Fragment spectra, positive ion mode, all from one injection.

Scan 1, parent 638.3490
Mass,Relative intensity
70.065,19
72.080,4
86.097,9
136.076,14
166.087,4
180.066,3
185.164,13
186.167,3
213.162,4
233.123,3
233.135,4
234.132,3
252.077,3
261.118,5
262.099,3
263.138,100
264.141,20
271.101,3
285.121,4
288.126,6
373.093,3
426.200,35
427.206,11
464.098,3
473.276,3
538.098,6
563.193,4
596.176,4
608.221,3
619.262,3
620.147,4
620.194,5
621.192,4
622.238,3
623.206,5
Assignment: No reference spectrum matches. Formula: undetermined. Fragments with one fitting formula: 86.097 C5H12N+, 70.065 C4H8N+. Possible markers: 70.065 (proline immonium). Observed at 3.2 min.

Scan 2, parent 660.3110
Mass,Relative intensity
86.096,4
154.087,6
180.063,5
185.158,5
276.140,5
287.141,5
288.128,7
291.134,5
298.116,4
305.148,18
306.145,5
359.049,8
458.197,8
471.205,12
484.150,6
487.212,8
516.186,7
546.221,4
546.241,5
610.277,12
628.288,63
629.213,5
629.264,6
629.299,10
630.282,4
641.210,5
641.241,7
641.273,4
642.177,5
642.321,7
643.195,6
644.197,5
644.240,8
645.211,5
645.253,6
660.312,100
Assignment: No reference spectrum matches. Formula: undetermined. Fragments with one fitting formula: 154.087 C8H12NO2+, 86.096 C5H12N+. Observed at 3.4 min.

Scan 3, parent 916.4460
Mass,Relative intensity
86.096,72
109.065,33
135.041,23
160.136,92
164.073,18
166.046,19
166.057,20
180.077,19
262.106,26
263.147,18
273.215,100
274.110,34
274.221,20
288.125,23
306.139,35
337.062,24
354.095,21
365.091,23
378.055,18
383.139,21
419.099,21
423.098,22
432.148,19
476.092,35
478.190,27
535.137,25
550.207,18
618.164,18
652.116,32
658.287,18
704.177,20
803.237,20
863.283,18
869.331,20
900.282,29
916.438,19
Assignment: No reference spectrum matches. Formula: undetermined. Fragments with one fitting formula: 109.065 C7H9O+, 86.096 C5H12N+. Possible markers: 86.096 (leucine or isoleucine immonium). Observed at 3.3 min.

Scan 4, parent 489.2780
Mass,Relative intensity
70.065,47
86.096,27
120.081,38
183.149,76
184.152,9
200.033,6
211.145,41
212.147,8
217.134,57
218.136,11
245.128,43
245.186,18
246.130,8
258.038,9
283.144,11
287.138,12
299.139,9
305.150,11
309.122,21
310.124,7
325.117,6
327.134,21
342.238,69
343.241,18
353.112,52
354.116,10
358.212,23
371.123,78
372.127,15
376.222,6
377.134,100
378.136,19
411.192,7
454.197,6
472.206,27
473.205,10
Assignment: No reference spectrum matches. Formula: undetermined. Fragments with one fitting formula: 120.081 C8H10N+, 86.096 C5H12N+, 70.065 C4H8N+. Possible markers: 120.081 (phenylalanine immonium), 86.096 (leucine or isoleucine immonium), 70.065 (proline immonium). Observed at 3.3 min.

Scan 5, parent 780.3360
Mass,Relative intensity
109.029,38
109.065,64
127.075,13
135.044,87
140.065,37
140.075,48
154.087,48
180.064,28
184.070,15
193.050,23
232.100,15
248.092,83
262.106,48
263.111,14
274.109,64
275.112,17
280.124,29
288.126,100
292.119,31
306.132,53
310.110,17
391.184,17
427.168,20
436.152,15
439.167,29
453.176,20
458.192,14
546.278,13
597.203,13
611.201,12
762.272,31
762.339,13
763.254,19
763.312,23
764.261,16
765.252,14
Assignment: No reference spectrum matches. Formula: undetermined. Fragments with one fitting formula: 154.087 C8H12NO2+, 109.065 C7H9O+, 109.029 C6H5O2+. Observed at 3.3 min.

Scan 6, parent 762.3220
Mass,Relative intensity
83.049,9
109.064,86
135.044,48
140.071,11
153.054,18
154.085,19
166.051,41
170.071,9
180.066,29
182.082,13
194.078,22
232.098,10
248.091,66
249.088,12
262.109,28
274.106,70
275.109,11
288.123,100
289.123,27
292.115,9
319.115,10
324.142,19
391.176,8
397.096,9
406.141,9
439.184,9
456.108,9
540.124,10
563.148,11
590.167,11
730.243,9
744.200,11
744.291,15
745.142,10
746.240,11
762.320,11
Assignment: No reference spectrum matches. Formula: undetermined. Fragments with one fitting formula: 170.071 C10H8N3+, 140.071 C7H10NO2+, 83.049 C5H7O+. Observed at 3.2 min.

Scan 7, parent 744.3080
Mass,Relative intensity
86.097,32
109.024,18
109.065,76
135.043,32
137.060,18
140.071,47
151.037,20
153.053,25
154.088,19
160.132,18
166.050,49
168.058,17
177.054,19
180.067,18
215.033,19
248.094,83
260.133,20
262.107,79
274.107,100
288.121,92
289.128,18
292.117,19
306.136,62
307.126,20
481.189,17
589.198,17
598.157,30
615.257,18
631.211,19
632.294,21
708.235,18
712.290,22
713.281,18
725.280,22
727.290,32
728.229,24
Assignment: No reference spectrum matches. Formula: undetermined. Fragments with one fitting formula: 140.071 C7H10NO2+, 109.065 C7H9O+, 86.097 C5H12N+. Possible markers: 86.097 (leucine or isoleucine immonium). Observed at 3.2 min.

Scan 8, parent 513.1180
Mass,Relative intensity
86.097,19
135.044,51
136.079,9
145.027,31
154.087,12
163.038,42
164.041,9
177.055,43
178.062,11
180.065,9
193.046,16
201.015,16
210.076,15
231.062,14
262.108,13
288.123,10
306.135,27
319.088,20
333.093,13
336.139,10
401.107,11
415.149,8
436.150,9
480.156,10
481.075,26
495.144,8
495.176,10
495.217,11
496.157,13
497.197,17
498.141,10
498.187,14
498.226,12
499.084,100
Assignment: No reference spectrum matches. Formula: undetermined. Fragments with one fitting formula: 154.087 C8H12NO2+, 86.097 C5H12N+. Possible markers: 86.097 (leucine or isoleucine immonium). Observed at 3.2 min.

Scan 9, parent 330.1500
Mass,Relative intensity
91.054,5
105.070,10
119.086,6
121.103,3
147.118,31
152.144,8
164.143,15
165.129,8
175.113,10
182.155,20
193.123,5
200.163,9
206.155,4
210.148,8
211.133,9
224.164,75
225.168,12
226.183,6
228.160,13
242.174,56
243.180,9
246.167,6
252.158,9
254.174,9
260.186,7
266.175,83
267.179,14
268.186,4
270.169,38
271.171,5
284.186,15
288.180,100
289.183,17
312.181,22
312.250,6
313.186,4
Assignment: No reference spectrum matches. Formula: undetermined. Fragments with one fitting formula: 164.143 C11H18N+, 152.144 C10H18N+, 119.086 C9H11+, 105.070 C8H9+, 91.054 C7H7+. Observed at 3.2 min.

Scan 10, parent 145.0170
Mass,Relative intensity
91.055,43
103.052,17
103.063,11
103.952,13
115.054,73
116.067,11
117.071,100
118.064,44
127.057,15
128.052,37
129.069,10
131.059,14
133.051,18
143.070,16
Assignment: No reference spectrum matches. Formula: undetermined. Observed at 3.3 min.

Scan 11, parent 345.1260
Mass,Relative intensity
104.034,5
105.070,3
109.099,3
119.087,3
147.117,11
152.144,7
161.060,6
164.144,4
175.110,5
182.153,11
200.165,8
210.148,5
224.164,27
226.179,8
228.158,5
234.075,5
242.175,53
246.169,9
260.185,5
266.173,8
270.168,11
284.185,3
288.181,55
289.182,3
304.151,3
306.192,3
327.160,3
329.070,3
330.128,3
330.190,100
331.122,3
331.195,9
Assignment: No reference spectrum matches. Formula: undetermined. Fragments with one fitting formula: 147.117 C11H15+, 104.034 C3H6NO3+. Observed at 3.2 min.

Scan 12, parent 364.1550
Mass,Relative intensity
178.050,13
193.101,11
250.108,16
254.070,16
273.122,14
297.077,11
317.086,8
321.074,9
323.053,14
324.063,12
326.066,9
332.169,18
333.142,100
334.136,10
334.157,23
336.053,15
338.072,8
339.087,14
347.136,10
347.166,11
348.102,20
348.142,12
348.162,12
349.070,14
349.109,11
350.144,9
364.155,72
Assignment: Best ion formula, uncertain: C22H22NO4+. Observed at 3.3 min.

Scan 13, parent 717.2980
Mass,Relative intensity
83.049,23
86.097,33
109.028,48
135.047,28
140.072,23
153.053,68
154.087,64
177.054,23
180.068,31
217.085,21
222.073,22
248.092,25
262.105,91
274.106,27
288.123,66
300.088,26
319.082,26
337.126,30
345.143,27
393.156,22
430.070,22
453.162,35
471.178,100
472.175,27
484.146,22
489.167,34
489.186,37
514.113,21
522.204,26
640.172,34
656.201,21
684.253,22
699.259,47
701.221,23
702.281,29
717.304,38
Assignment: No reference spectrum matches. Formula: undetermined. Fragments with one fitting formula: 109.028 C6H5O2+, 86.097 C5H12N+. Possible markers: 86.097 (leucine or isoleucine immonium). Observed at 3.2 min.

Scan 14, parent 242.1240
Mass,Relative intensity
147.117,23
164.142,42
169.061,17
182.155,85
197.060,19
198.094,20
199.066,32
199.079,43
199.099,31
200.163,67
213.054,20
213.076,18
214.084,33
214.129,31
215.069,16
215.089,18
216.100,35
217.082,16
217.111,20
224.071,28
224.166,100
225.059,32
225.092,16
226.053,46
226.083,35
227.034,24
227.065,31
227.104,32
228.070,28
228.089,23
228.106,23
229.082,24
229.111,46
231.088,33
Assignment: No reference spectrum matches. Formula: undetermined. Mass differences fit CO to 214.129. Fragments with one fitting formula: 169.061 C7H9N2O3+. Observed at 3.2 min.

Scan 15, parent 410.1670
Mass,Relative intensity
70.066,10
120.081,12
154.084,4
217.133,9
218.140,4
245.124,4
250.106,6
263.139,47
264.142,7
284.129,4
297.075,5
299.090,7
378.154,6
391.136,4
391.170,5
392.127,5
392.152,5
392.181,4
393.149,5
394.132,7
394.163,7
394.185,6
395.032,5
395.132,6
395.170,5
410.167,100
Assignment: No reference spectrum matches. Formula: undetermined. Fragments with one fitting formula: 120.081 C8H10N+, 70.066 C4H8N+. Possible markers: 120.081 (phenylalanine immonium), 70.066 (proline immonium). Observed at 3.2 min.

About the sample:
Mass spectrometer: Xevo TQ MS
Sample metadata: run type: pooled QC
Dataset: L psaliote H35 pure compared on three substrates
